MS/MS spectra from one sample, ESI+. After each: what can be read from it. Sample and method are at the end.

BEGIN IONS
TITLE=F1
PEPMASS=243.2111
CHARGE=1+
243.2108 100 precursor
83.0861 50 C6H11+
227.2003 28
161.1324 23 C12H17+ (C6H10 lost)
81.0705 22 C6H9+
95.0860 21 C7H11+
109.1016 20 C8H13+
173.1327 19 C13H17+ (C5H10 lost)
147.1168 16 C11H15+ (C7H12 lost)
133.1013 14 C10H13+
135.1186 14
145.1012 13 C11H13+ (C7H14 lost)
121.1014 12 C9H13+
159.1169 12 C12H15+ (C6H12 lost)
187.1479 12 C14H19+ (C4H8 lost)
131.0874 11
123.1185 11
107.0871 10
119.0856 9 C9H11+
105.0703 9 C8H9+
189.1646 7 C14H21+ (C4H6 lost)
93.0704 7 C7H9+
91.0548 7 C7H7+
97.1018 6 C7H13+
85.0654 6
149.1331 6 C11H17+ (C7H10 lost)
201.1667 6
155.1091 4
207.1772 4
215.1827 4
79.0557 4
151.1133 4
165.1657 4
111.1178 3 C8H15+
153.1290 3
175.1494 3 C13H19+ (C5H8 lost)
END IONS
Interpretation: Tentative composition C18H27+. Confidence 0.88. Eluted at 307 s.

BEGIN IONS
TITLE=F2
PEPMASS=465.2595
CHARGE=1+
311.2579 100 C19H35O3+
155.0104 61 C3H8O5P+
335.2582 34 C21H35O3+
312.2615 28
98.9846 25 H4O4P+
83.0861 21 C6H11+
336.2612 21
447.2492 18 C22H40O7P+ (H2O lost)
81.0705 17 C6H9+
97.1027 17
95.0860 13 C7H11+
121.1015 13 C9H13+
93.0704 11 C7H9+
109.1017 10 C8H13+
107.0859 9 C8H11+
135.1187 9
89.0612 9
113.0015 9
237.2215 9 C16H29O+
169.0284 8
79.0548 7 C6H7+
123.1184 6
133.0877 5
137.0016 5
311.2240 5
447.3562 4
119.0872 4
85.1026 4
149.1348 4
448.2614 4
97.0664 3
111.1183 3
133.1020 3
161.1336 2
131.0868 2
END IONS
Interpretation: Tentative composition C22H42O8P+. Confidence 0.81. Eluted at 313 s.

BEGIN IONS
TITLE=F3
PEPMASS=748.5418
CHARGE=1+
89.0602 100 C4H9O2+
133.0860 50 C6H13O3+
85.1017 23 C6H13+
177.1121 18 C8H17O4+
87.0446 12 C4H7O2+
117.0912 9 C6H13O2+
229.2161 7 C14H29O2+
273.2427 5 C16H33O3+
90.0645 4
221.1382 4
447.3453 4
134.0893 4
185.1926 4
141.1638 3
131.0705 3
748.5452 3 precursor
83.0869 3
161.1172 3
175.0988 3
107.0717 2
END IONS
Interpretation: [M+NH4]+ of C36H74O14; a weak lead is CCCCCCCCCCOCCOCCOCCOCCOCCOCCOCCOCCOCCOCCOCCOCCOCCO or something close to it. Likely class: Organooxygen compounds. Confidence 0.58. Eluted at 313 s.
Ranked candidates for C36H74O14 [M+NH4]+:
- 58% CCCCCCCCCCOCCOCCOCCOCCOCCOCCOCCOCCOCCOCCOCCOCCOCCO
- 42% none of these

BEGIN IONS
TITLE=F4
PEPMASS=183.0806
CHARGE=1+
105.0339 100 C7H5O+ (C6H6 lost)
183.0805 20 precursor
106.0372 10
95.0496 5 C6H7O+ (C7H4 lost)
113.9639 4
131.9742 2
END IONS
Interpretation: Likely Benzophenone, O=C(c1ccccc1)c1ccccc1 or a close isomer (C13H10O, [M+H]+). Confidence 0.76. Eluted at 302 s.
Ranked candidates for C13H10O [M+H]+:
- 46% Benzophenone, O=C(c1ccccc1)c1ccccc1
- 54% none of these

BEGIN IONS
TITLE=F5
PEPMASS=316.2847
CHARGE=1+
113.0600 100 C6H9O2+
106.0867 35 C4H12NO2+
88.0771 23
95.0870 15
316.2875 12 precursor
109.1017 12 C8H13+
298.2747 11 C18H36NO2+ (H2O lost)
83.0869 10
81.0713 9
85.1025 7
280.2687 6
107.0867 6 C8H11+
119.0871 6
242.2496 5
300.2937 5
277.1793 4
255.2360 3
123.1183 3
121.1022 3
282.2825 3
263.2041 3
97.1026 3
105.0711 3
109.0662 3
299.2034 3
93.0711 2
133.1025 2
255.1996 2
253.2186 2
281.2143 2
135.0824 2
135.1185 2
127.0404 2
252.2706 2
END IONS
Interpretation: Composition C18H38NO3+; not identified further. A better scan would help confirm this. Confidence 0.96. Eluted at 301 s.

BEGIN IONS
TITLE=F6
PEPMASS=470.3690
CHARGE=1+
89.0602 100 C4H9O2+
133.0860 51 C6H13O3+
85.1018 21 C6H13+
177.1121 17 C8H17O4+
453.3432 16 C23H49O8+ (NH3 lost)
327.2009 10 C14H31O8+
215.2039 8
259.2273 6
117.0913 5 C6H13O2+
90.0646 5
454.3528 5
134.0912 5
87.0455 4
115.0770 4
107.0719 3
171.1766 3
127.1491 2
END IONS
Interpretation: [M+NH4]+ of C23H48O8; best candidate, uncertain: CCCCCCCCCOCCOCCOCCOCCOCCOCCOCCO. Likely class: Organooxygen compounds. Confidence 0.62. Eluted at 306 s.
Ranked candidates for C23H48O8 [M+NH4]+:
- 62% CCCCCCCCCOCCOCCOCCOCCOCCOCCOCCO
- 38% none of these

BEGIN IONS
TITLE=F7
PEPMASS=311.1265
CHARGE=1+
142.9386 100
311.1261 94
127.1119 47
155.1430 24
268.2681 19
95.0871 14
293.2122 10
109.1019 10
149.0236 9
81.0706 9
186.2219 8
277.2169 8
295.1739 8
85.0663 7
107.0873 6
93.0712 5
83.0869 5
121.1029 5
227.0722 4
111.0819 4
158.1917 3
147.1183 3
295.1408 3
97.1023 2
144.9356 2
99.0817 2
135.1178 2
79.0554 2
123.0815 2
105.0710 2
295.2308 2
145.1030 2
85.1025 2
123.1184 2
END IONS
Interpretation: Fragments with one fitting formula: 127.1119 C8H15O+, 109.1019 C8H13+, 81.0706 C6H9+. Eluted at 302 s.

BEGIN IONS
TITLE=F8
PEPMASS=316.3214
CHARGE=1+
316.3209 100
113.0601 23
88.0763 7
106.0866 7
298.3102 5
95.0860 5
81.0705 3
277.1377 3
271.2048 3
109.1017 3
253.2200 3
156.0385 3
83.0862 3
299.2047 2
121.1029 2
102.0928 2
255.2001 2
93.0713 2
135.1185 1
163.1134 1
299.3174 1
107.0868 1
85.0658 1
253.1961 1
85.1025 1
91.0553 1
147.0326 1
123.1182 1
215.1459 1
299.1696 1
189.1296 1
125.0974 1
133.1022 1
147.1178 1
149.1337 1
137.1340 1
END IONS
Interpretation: Composition C19H42NO2+; not identified further. Eluted at 307 s.

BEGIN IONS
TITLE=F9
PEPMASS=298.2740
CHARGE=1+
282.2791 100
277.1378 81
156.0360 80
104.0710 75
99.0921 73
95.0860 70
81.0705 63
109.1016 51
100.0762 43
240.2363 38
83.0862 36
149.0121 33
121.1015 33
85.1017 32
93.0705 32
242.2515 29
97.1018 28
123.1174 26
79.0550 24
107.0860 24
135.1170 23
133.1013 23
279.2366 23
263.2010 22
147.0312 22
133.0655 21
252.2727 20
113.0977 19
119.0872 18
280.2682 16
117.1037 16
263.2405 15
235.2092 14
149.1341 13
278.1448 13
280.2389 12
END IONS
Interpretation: Composition C18H36NO2+; not identified further. Eluted at 304 s.

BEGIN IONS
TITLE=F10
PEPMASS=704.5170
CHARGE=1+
89.0603 100 C4H9O2+
133.0860 55 C6H13O3+
85.1018 23 C6H13+
177.1121 18 C8H17O4+
87.0446 11 C4H7O2+
117.0913 11 C6H13O2+
575.5034 9
229.2163 8 C14H29O2+
90.0636 5
576.5081 5
141.1637 4 C10H21+
273.2424 4
83.0861 4
221.1384 4
185.1900 4
134.0893 4
131.0704 3
447.3465 3
107.0705 3
95.0860 3
687.4908 3
161.1171 3
99.1173 2
81.0705 2
175.0964 2
END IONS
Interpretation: [M+NH4]+ of C34H70O13; a weak lead is CCCCCCCCCCOCCOCCOCCOCCOCCOCCOCCOCCOCCOCCOCCOCCO or something close to it. Confidence 0.54. Eluted at 312 s.
Ranked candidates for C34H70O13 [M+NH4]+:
- 54% CCCCCCCCCCOCCOCCOCCOCCOCCOCCOCCOCCOCCOCCOCCOCCO
- 46% none of these

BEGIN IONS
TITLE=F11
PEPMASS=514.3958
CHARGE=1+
261.2212 100 C18H29O+
81.0705 66 C6H9+
89.0602 65 C4H9O2+
95.0860 65 C7H11+
109.1015 48 C8H13+
121.1014 47 C9H13+
135.1168 42 C10H15+
93.0704 42 C7H9+
107.0859 37 C8H11+
133.0876 37
149.1325 34 C11H17+
243.2106 33 C18H27+
173.1324 27 C13H17+
335.2578 26
159.1168 24 C12H15+
123.1170 23 C9H15+
145.1011 22 C11H13+
131.0856 22 C10H11+
79.0548 21 C6H7+
133.1028 21
353.2682 20
163.1480 20 C12H19+
119.0858 20 C9H11+
161.1325 20 C12H17+
147.1167 20 C11H15+
187.1480 16 C14H19+
105.0703 15 C8H9+
262.2244 14
91.0547 13 C7H7+
85.1018 13 C6H13+
177.1145 12 C11H15NO+•
117.0700 10 C9H9+
137.1325 9 C10H17+
83.0861 9 C6H11+
177.1636 9 C13H21+
447.3468 8
END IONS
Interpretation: [M+NH4]+ of C25H52O9; best candidate, uncertain: CCCCCCCCCOCCOCCOCCOCCOCCOCCOCCOCCO. A better scan would help confirm this. Confidence 0.59. Eluted at 305 s.
Ranked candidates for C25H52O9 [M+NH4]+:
- 59% CCCCCCCCCOCCOCCOCCOCCOCCOCCOCCOCCO
- 41% none of these

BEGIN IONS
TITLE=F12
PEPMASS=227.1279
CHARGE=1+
83.0861 100 C6H11+
84.0904 8
109.1028 5
95.0871 5
81.0704 4 C6H9+
90.9772 4
170.0816 3
97.1018 3
121.1028 3
149.1345 2
93.0713 2
107.0870 2
183.1777 2
END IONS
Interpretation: C12H19O4+; most likely C12H18O4 as [M+H]+. No structure assigned. A better scan would help confirm this. Confidence 0.91. Eluted at 302 s.

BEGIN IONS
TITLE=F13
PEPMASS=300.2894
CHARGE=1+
300.2897 100 precursor
104.0710 21 C4H10NO2+
282.2792 19 C18H36NO+ (H2O lost)
173.1326 11
161.0963 8
113.0600 6 C6H9O2+
145.1013 6
95.0861 6 C7H11+
81.0705 5 C6H9+
239.2005 5
109.1015 5 C8H13+
133.1013 5 C10H13+
131.0858 5
283.2828 5
107.0859 4 C8H11+
119.0858 4 C9H11+
135.0805 4
121.1013 4 C9H13+
93.0713 4
109.0652 4 C7H9O+
83.0862 3 C6H11+
252.2686 2 C17H34N+ (CH4O2 lost)
123.1171 2 C9H15+
264.2731 2
135.1186 2
85.1018 2 C6H13+
191.1436 2
131.0705 2
99.0931 2
147.1170 2 C11H15+
85.0662 2
105.0713 2
149.1345 2
97.0662 2
95.0505 2
79.0556 2
END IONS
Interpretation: Composition C18H38NO2+; not identified further. A better scan would help confirm this. Confidence 0.98. Eluted at 303 s.

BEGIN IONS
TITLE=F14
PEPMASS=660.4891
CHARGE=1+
89.0602 100 C4H9O2+
133.0860 56 C6H13O3+
85.1018 24 C6H13+
177.1122 19 C8H17O4+
117.0912 9 C6H13O2+
229.2163 9 C14H29O2+
87.0446 8 C4H7O2+
273.2421 5 C16H33O3+
90.0635 5
134.0893 4
185.1900 4
141.1637 4
221.1384 3
643.4645 3
83.0861 3
660.4885 3 precursor
107.0706 3
131.0705 3
99.1173 2
161.1172 2
283.1758 2
447.3466 2
END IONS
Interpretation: [M+NH4]+ of C32H66O12; a weak lead is CCCCCCCCCCOCCOCCOCCOCCOCCOCCOCCOCCOCCOCCOCCO or something close to it. Likely class: Organooxygen compounds. Confidence 0.58. Eluted at 313 s.
Ranked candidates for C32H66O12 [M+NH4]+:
- 58% CCCCCCCCCCOCCOCCOCCOCCOCCOCCOCCOCCOCCOCCOCCO
- 42% none of these

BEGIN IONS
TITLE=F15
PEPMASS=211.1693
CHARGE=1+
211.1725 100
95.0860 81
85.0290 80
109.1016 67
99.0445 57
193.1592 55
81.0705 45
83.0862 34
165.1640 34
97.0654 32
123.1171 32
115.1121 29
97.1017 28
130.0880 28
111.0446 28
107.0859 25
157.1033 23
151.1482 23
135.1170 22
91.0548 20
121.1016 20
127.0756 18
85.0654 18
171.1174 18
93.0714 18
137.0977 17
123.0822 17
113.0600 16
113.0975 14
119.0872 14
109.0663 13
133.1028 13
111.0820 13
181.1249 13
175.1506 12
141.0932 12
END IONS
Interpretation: Neutral losses: H2O to 193.1592, CH2O2 to 165.1640, C2H4O2 to 151.1482. Fragments with one fitting formula: 165.1640 C12H21+, 151.1482 C11H19+, 135.1170 C10H15+, 127.0756 C7H11O2+, 123.1171 C9H15+, 121.1016 C9H13+, 115.1121 C7H15O+, 113.0600 C6H9O2+, 111.0446 C6H7O2+, 109.1016 C8H13+, 107.0859 C8H11+, 99.0445 C5H7O2+, 97.1017 C7H13+, 97.0654 C6H9O+, 95.0860 C7H11+, 85.0654 C5H9O+, 85.0290 C4H5O2+, 83.0862 C6H11+, 81.0705 C6H9+. Eluted at 308 s.

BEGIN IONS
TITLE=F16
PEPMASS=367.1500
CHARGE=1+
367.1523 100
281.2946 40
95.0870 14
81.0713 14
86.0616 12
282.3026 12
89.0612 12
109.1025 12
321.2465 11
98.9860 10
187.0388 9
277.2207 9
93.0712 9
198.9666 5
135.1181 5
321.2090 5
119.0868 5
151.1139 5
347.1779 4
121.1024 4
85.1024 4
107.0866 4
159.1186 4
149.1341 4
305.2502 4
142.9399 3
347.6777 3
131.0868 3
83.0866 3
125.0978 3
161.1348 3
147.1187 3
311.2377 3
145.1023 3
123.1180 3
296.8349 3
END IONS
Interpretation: Tentative composition C17H23N2O7+. This spectrum alone may not be enough to confirm it. Eluted at 310 s.

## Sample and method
Organism or sample type: Zea mays
Instrument: Q-Exactive
Method: Q-Exactive LC-MS/MS
Health: infected
Project: 3D-Maize I
